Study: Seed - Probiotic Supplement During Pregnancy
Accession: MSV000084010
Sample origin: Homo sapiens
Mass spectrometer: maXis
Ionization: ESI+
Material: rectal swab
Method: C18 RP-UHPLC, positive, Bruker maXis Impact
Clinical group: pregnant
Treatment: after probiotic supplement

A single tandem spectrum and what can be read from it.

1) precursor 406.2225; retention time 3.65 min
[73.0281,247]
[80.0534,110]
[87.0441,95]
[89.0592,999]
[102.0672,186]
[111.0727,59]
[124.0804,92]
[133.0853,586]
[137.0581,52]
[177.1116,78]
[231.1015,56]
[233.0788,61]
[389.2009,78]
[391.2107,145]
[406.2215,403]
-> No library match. Candidate ion formulas, none certain: C22H32NO6+ 0.52. Assuming C22H32NO6+: main product ions: 389.2009 C22H29O6+, 233.0788 C13H13O4+, 231.1015 C14H15O3+, 137.0581 C8H9O2+, 87.0441 C4H7O2+, 73.0281 C3H5O2+.
